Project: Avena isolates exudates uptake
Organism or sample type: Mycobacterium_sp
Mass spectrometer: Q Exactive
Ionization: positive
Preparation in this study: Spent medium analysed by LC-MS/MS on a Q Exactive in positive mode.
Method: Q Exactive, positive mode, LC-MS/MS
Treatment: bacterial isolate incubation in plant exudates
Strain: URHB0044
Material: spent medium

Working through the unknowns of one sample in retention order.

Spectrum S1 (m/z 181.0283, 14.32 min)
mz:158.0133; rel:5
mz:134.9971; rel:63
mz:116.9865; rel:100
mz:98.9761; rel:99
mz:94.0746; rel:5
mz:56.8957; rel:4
Probably not a sample metabolite as such: calcium adduct ion, CaC9H10Na+. (p = 0.95)

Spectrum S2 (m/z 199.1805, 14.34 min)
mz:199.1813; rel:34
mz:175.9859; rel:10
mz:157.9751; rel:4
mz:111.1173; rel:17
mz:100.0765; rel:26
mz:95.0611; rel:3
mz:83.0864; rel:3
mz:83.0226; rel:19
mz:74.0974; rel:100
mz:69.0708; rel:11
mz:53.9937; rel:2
Low-mass fragments fit 111.1173 C8H15+, 100.0765 C5H10NO+, 74.0974 C4H12N+, 69.0708 C5H9+.

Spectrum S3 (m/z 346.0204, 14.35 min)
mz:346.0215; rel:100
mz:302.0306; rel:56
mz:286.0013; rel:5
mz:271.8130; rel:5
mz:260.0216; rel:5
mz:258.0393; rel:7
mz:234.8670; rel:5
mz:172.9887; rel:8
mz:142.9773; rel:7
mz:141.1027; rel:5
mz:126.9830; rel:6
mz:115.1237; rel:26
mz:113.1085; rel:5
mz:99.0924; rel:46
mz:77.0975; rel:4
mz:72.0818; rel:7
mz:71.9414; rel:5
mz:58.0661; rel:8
Low-mass fragments fit 115.1237 C6H15N2+, 113.1085 C6H13N2+, 99.0924 C5H11N2+, 72.0818 C4H10N+, 58.0661 C3H8N+.

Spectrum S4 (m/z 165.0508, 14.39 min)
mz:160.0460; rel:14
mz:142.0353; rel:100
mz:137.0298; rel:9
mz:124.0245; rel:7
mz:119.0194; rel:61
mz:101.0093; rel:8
Probably not a sample metabolite as such: magnesium adduct ion, MgC6H9N2O2+. (p = 0.94)

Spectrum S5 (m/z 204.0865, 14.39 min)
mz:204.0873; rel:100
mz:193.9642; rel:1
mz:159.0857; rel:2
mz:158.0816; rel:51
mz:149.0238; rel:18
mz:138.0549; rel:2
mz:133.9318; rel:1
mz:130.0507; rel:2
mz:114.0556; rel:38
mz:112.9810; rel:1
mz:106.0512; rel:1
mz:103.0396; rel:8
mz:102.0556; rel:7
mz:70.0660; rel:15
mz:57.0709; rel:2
Low-mass fragments fit 114.0556 C5H8NO2+, 103.0396 C4H7O3+, 102.0556 C4H8NO2+, 70.0660 C4H8N+. Commonly read as 70.0660 (proline immonium), though other structures fit.

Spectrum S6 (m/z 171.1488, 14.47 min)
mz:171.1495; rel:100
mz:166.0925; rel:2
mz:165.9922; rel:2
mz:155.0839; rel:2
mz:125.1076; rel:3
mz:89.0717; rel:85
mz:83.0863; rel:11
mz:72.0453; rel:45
Low-mass fragments fit 89.0717 C3H9N2O+, 83.0863 C6H11+, 72.0453 C3H6NO+.

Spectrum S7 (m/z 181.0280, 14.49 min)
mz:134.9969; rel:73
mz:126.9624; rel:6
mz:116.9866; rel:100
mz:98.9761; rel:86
Reads as inorganic or metal-containing ion. (p = 0.80)

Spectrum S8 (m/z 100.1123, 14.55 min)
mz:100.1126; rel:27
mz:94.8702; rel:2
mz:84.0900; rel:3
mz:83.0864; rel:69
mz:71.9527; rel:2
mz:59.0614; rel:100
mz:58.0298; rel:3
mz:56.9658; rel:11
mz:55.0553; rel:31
Low-mass fragments fit 83.0864 C6H11+, 55.0553 C4H7+.

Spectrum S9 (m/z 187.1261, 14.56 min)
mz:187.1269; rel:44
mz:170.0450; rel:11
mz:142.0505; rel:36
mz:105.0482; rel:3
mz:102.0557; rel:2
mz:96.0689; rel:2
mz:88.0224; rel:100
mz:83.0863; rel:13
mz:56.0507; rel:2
Low-mass fragments fit 83.0863 C6H11+.

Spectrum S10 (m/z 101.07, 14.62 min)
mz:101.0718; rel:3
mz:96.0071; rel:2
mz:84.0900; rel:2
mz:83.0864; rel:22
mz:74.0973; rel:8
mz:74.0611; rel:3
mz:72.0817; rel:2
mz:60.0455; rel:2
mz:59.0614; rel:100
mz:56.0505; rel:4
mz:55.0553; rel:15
Low-mass fragments fit 59.0614 C2H7N2+.

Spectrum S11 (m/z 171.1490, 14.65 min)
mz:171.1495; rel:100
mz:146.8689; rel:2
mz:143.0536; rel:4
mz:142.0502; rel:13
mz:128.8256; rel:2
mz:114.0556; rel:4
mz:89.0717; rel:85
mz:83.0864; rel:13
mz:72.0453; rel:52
Low-mass fragments fit 89.0717 C3H9N2O+, 83.0864 C6H11+, 72.0453 C3H6NO+.

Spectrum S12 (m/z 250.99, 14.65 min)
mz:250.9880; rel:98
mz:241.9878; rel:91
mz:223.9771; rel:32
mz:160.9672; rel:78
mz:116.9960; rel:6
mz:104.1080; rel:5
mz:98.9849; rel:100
Reads as inorganic or metal-containing ion. (p = 0.80)

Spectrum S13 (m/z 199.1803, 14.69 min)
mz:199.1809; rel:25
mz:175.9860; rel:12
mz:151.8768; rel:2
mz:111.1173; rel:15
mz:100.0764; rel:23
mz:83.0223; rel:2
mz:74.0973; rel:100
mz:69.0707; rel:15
Low-mass fragments fit 111.1173 C8H15+, 100.0764 C5H10NO+, 74.0973 C4H12N+, 69.0707 C5H9+.

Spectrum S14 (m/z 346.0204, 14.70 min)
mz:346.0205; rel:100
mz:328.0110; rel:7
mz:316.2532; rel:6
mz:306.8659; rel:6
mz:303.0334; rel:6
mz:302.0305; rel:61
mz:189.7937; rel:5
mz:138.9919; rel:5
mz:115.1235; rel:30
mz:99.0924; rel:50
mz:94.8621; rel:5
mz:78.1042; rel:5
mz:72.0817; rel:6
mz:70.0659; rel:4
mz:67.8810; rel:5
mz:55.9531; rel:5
Low-mass fragments fit 115.1235 C6H15N2+, 99.0924 C5H11N2+, 72.0817 C4H10N+, 70.0659 C4H8N+.

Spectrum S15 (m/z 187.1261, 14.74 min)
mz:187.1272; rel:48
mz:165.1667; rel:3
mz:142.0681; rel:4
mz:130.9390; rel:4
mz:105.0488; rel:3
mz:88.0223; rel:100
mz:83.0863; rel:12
Low-mass fragments fit 83.0863 C6H11+.

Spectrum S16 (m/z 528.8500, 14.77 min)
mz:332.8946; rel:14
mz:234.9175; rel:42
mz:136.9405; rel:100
Reads as inorganic or metal-containing ion. (p = 0.80)
